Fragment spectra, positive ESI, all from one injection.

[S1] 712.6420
major [over 25%]: [295.2270 [C18H31O3+] 369.3527 [C27H45+] 663.5751 712.6473 [C43H86NO6+ (precursor)]]
minor [up to 25%]: [147.1165 161.1310 175.1466 179.1390 203.1803 [C15H23+] 217.1928 243.2134 257.2268 277.2187 [C18H29O2+] 295.2513 343.2255 344.2267 369.3039 370.3558 411.3477 [C25H47O4+] 439.1948 439.3816 [C27H51O4+] 449.3562 467.4174 495.2705 495.4375 [C31H59O4+] 495.4661 523.4648 551.3271 551.5388 607.3900 663.4526 663.4872 663.6446]
Which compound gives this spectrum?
Likely formula C43H82O6 ([M+NH4]+, ion C43H86NO6+). Likely class: Glycerolipids. This scan alone may not settle the call. Eluted at 9.5 min.

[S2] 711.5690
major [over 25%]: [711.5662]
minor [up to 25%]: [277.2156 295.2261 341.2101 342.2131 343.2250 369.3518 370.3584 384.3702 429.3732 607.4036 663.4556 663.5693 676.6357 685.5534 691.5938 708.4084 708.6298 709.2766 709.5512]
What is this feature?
Tentative composition C47H76NaO3+. Eluted at 9.5 min.

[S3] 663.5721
major [over 25%]: [295.2267 [C18H31O3+] 369.3532 [C27H45+] 663.5734 [C45H75O3+ (precursor)]]
minor [up to 25%]: [135.1153 147.1174 [C11H15+] 161.1346 175.1473 [C13H19+] 179.1421 [C12H19O+] 201.1714 259.2480 277.2152 [C18H29O2+] 449.3408 495.2715 607.3824]
Identity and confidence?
Likely formula C45H74O3 ([M+H]+, ion C45H75O3+). Likely class: Steroids and steroid derivatives. Eluted at 9.5 min.
Chance of each structure for C45H74O3 [M+H]+: 14% CCCCCc1oc(CCCCCCC(=O)OC2CCC3(C)C(=CCC4C3CCC3(C)C(C(C)CCCC(C)C)CCC43)C2)c(C)c1C; 86% other

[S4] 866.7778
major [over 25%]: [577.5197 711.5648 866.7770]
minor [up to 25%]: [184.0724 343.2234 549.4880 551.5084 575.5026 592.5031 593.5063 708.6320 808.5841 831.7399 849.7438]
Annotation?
Composition C53H104NO7+; not identified further. This scan alone may not settle the call. Eluted at 9.5 min.

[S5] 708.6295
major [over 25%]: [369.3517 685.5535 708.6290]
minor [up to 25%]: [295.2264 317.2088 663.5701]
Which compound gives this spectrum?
Likely formula C47H78O3 ([M+NH4]+, ion C47H82NO3+). Much of the strong signal is not assigned to this ion. Eluted at 9.5 min.

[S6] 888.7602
major [over 25%]: [747.6365 888.7645 [C55H102NO7+ (precursor)]]
minor [up to 25%]: [184.0711 369.3498 [C27H45+] 573.4849 [C37H65O4+] 575.5048 [C37H67O4+] 577.5165 [C37H69O4+] 589.4813 [C37H65O5+] 591.4993 [C37H67O5+] 597.4839 601.5209 [C39H69O4+] 614.4927 615.4981 [C39H67O5+] 617.5088 617.5437 640.6338 671.5828 [C40H79O7+] 681.6331 687.6277 [C45H83O4+] 711.5655 711.5971 716.6469 [C42H86NO7+ loss of C13H16] 716.6915 [C47H90NO3+ loss of C8H12O4] 734.5586 734.6429 734.7768 745.6210 745.6882 745.7087 [C49H93O4+ loss of C6H9NO3] 745.7399 [C50H97O3+ loss of C5H5NO4] 745.7610 [C54H97+ loss of CH5NO7] 747.5598 747.7062 [C52H91O2+ loss of C3H11NO5] 747.7452 853.7300 [C55H97O6+ loss of H2O + NH3] 871.7344 [C55H99O7+ loss of NH3]]
What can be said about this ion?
Tentative composition C55H102NO7+. Likely class: Glycerolipids. Eluted at 9.3 min.

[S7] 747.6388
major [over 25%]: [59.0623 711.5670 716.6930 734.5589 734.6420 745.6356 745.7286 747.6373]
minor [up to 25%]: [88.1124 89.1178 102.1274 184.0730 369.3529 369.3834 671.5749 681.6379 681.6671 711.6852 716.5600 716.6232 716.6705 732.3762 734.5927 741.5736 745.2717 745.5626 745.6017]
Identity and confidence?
By mass alone: 102.1274 C6H16N+, 88.1124 C5H14N+. Eluted at 9.3 min.

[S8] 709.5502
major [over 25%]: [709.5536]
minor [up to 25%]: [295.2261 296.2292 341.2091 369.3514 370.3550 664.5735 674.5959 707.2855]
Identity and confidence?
Tentative formulas, best first: C37H78N2O8P+ (85% of fragment height). Eluted at 9.5 min.

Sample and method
Species: Mus musculus
Preparation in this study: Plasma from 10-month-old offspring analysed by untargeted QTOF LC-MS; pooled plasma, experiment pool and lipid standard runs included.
Material: plasma
Time: 10 months
Treatment: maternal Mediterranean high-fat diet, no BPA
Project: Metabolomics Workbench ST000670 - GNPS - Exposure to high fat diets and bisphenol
